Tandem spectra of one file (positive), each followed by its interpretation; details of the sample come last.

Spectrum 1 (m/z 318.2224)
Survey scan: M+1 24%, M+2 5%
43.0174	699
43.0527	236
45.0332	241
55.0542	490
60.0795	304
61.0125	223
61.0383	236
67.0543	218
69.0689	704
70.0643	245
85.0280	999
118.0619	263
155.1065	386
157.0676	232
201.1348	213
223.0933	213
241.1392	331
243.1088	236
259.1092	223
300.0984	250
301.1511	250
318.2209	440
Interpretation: By mass alone: 70.0643 C4H8N+, 69.0689 C5H9+, 60.0795 C3H10N+, 55.0542 C4H7+, 45.0332 C2H5O+, 43.0527 C3H7+, 43.0174 C2H3O+. Often a marker: 70.0643 (proline immonium); isomers are possible. Elutes at 6.8 min. CE 20.

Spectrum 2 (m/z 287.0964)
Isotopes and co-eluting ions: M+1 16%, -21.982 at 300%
46.0652	469 = C2H8N+
75.0241	94
92.0614	81
103.0510	107
115.0541	219 = C9H7+
123.0422	156
123.0529	96
131.0499	96 = C9H7O+
132.0886	156
132.1010	81
151.0456	199 = C5H8N2NaO2+
152.0289	147
159.0244	101
160.0240	127
166.0546	110
172.0858	110
208.0252	85
224.0381	99
234.0548	101
242.0765	110 = C12H13NNaO3+
270.0720	204 = C13H13NNaO4+
287.0965	999 = precursor
Interpretation: Phenylacetylglutamine, NC(=O)CCC(NC(=O)Cc1ccccc1)C(=O)O or a close isomer (C13H16N2O4, [M+Na]+). Class: Carboxylic acids and derivatives. This scan alone may not settle the call. Elutes at 6.8 min. CE 20.
Candidates for C13H16N2O4 [M+Na]+, with the chance of each: Phenylacetylglutamine, NC(=O)CCC(NC(=O)Cc1ccccc1)C(=O)O (0.39); something else (0.61)

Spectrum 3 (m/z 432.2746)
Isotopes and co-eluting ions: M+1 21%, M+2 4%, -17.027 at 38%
45.0331	999 = C2H5O+
46.0365	44
61.0388	72
89.0592	58 = C4H9O2+
133.0843	148 = C6H13O3+
177.0527	100 = C10H9O3+
177.1100	78 = C8H17O4+
195.0640	57 = C10H11O4+
415.2473	177 = C18H39O10+
416.2549	40
Interpretation: Tentatively Nonaethylene glycol, OCCOCCOCCOCCOCCOCCOCCOCCOCCO (C18H38O10, [M+NH4]+). Class: Organooxygen compounds. Elutes at 6.8 min. CE 20.
Candidates for C18H38O10 [M+NH4]+, with the chance of each: Nonaethylene glycol, OCCOCCOCCOCCOCCOCCOCCOCCOCCO (0.68); something else (0.32)

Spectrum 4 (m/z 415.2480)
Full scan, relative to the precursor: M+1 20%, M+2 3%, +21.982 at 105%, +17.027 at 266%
43.0181	42 = C2H3O+
45.0329	999 = C2H5O+
57.0325	46 = C3H5O+
89.0582	50 = C4H9O2+
127.1447	50
148.9880	42
Interpretation: Tentatively Nonaethylene glycol, OCCOCCOCCOCCOCCOCCOCCOCCOCCO (C18H38O10, [M+H]+). Another ion of the same compound would help confirm this. Elutes at 6.9 min. CE 20.

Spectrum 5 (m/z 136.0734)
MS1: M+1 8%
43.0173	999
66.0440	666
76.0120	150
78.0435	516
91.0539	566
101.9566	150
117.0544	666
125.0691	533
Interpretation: Ion formula C8H10NO+; adduct and structure open. This scan alone may not settle the call. Much of the strong signal is not assigned to this ion. Elutes at 6.9 min. CE 20.

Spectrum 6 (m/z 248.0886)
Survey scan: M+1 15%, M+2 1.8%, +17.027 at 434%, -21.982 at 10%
61.0099	293
84.0439	333 = C4H6NO+
84.0595	120
86.0284	80
86.0962	326
91.0527	613 = C7H7+
120.0800	406 = C8H10N+
130.0487	999 = C5H8NO3+
130.0661	340 = C9H8N+
133.0907	226
136.0755	826 = C8H10NO+
146.0679	400
148.0648	346
149.0836	240
154.0857	333
162.0868	366
174.0917	193 = C11H12NO+
174.1287	306
187.0702	306
231.0729	240
231.1128	313
245.0416	213
Interpretation: Best ion formula, uncertain: C13H14NO4+. Another ion of the same compound would help confirm this. Elutes at 6.9 min. CE 20.

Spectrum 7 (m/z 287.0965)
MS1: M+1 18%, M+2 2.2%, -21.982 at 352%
62.0444	15
85.0275	86 = C4H5O2+
125.0189	19 = C4H6NaO3+
129.0643	60
149.0686	17
151.0450	100
152.0301	144 = C5H7NNaO3+
155.1176	108
163.0751	84 = C10H11O2+
169.0561	120 = C5H10N2NaO3+
170.0599	112 = C11H8NO+
178.0513	70
226.0865	48
228.1594	103
229.1630	64
231.9297	15
241.0920	74 = C12H14N2NaO2+
270.0692	385 = C13H13NNaO4+
271.0768	98
271.2370	34
277.8574	15
287.0974	999 = precursor
Interpretation: [M+Na]+ of C13H16N2O4, probably Phenylacetylglutamine, NC(=O)CCC(NC(=O)Cc1ccccc1)C(=O)O. Class: Carboxylic acids and derivatives. This scan alone may not settle the call. Elutes at 6.9 min. CE 20.
Candidates for C13H16N2O4 [M+Na]+, with the chance of each: Phenylacetylglutamine, NC(=O)CCC(NC(=O)Cc1ccccc1)C(=O)O (0.87); something else (0.13)

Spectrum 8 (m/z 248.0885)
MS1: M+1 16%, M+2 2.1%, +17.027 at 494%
56.0486	117 = C3H6N+
84.0443	227 = C4H6NO+
85.0473	347
86.0480	166
86.1024	145
91.0538	498 = C7H7+
121.0610	61
129.0643	138
130.0481	999 = C5H8NO3+
135.1168	132
136.0736	329 = C8H10NO+
173.1056	166
185.0781	132
188.1059	101
202.1189	203
205.0968	163
Interpretation: Best ion formula, uncertain: C13H14NO4+. Another ion of the same compound would help confirm this. Elutes at 6.9 min. CE 20.

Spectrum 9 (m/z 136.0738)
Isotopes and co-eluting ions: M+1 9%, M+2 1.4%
43.0175	487 = C2H3O+
44.0136	717 = CH2NO+
53.0080	307
63.0225	77 = C5H3+
65.0371	512 = C5H5+
74.9442	77
91.0532	999 = C7H7+
118.1078	77
Interpretation: Ion formula C8H10NO+; adduct and structure open. This scan alone may not settle the call. Elutes at 6.9 min. CE 20.

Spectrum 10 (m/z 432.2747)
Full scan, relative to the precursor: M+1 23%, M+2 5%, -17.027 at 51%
45.0331	999 = C2H5O+
89.0587	135 = C4H9O2+
133.0849	133 = C6H13O3+
177.0524	71 = C10H9O3+
177.1107	65 = C8H17O4+
415.2490	141 = C18H39O10+
Interpretation: Tentatively Nonaethylene glycol, OCCOCCOCCOCCOCCOCCOCCOCCOCCO (C18H38O10, [M+NH4]+). Class: Organooxygen compounds. Elutes at 6.9 min. CE 20.
Candidates for C18H38O10 [M+NH4]+, with the chance of each: Nonaethylene glycol, OCCOCCOCCOCCOCCOCCOCCOCCOCCO (0.68); something else (0.32)

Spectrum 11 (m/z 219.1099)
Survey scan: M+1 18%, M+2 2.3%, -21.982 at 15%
43.0167	322 = C2H3O+
44.0129	419 = CH2NO+
44.0495	362 = C2H6N+
53.0445	580
55.0539	185 = C4H7+
56.0477	419 = C3H6N+
64.0134	72
84.0428	894 = C4H6NO+
89.0583	72
90.8770	72
91.0527	282 = C7H7+
91.0686	516
101.0698	370 = C4H9N2O+
119.0849	250 = C9H11+
121.1003	491 = C9H13+
122.1577	72
130.0640	226 = C9H8N+
130.8899	72
132.0429	999 = C8H6NO+
136.0742	870 = C8H10NO+
158.0586	282 = C10H8NO+
201.0900	234
Interpretation: Ion C12H15N2O2+, likely [M+H]+ of C12H14N2O2; structure open. This scan alone may not settle the call. Elutes at 6.9 min. CE 20.

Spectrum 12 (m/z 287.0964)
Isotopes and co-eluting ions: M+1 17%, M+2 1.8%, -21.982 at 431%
44.0498	50 = C2H6N+
46.0643	49 = C2H8N+
70.0295	43 = C3H4NO+
74.0228	48 = C2H4NO2+
116.0299	25 = C2H7NNaO3+
123.0519	147 = C4H8N2NaO+
140.0682	40
151.0453	136 = C5H8N2NaO2+
152.0293	35 = C5H7NNaO3+
159.0381	35
159.0909	36 = C10H11N2+
169.0557	172 = C5H10N2NaO3+
197.0676	48 = C10H10N2NaO+
212.1088	37
229.1938	49
242.0748	116 = C12H13NNaO3+
245.1173	35
261.0509	30
269.0861	48 = C13H14N2NaO3+
270.0686	175
271.0816	38
287.0957	999 = precursor
Interpretation: Best ion formula, uncertain: C13H16N2NaO4+. Class: Carboxylic acids and derivatives. Elutes at 6.9 min. CE 20.

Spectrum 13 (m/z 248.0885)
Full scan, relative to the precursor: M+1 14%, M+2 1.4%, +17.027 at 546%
41.0389	647 = C3H5+
43.0198	164
45.0332	310 = C2H5O+
56.0485	446 = C3H6N+
69.0705	220 = C5H9+
84.0430	999 = C4H6NO+
85.0478	216
91.0538	333 = C7H7+
92.0658	220
101.0681	98
102.0531	225 = C4H8NO2+
130.0489	891 = C5H8NO3+
131.1220	47
136.0750	985 = C8H10NO+
137.0787	300
138.8474	42
144.1267	42
161.1058	328
175.0905	286
185.0736	206
207.1096	197
232.1177	52
Interpretation: Best ion formula, uncertain: C13H14NO4+. Another ion of the same compound would help confirm this. Elutes at 6.9 min. CE 20.

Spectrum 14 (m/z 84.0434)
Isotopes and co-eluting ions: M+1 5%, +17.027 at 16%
40.0259	324
41.0380	234 = C3H5+
55.0168	204 = C3H3O+
56.0484	999 = C3H6N+
84.0449	102 = precursor
Interpretation: Best ion formula, uncertain: C4H6NO+. May be an in-source fragment. Elutes at 6.9 min. CE 20.

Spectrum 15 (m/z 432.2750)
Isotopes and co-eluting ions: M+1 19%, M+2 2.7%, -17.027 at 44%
45.0330	999 = C2H5O+
46.0360	50
89.0589	107 = C4H9O2+
133.0843	136 = C6H13O3+
177.0543	43 = C10H9O3+
221.1382	51 = C10H21O5+
415.2480	156 = C18H39O10+
Interpretation: Tentatively Nonaethylene glycol, OCCOCCOCCOCCOCCOCCOCCOCCOCCO (C18H38O10, [M+NH4]+). Class: Organooxygen compounds. Elutes at 6.9 min. CE 20.
Candidates for C18H38O10 [M+NH4]+, with the chance of each: Nonaethylene glycol, OCCOCCOCCOCCOCCOCCOCCOCCOCCO (0.69); something else (0.31)

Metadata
Source: Homo sapiens
Mass spectrometer: Bruker TIMS tof MS
Run details: extract: FASP filtrate; material: urine; factor: Metabolite peak Area; chromatography: Reversed phase; Bruker Intensity Solo 1.8 C18-2 (2.1 × 100 mm 1.8 μm 90 Å); sample source: Urine
Dataset: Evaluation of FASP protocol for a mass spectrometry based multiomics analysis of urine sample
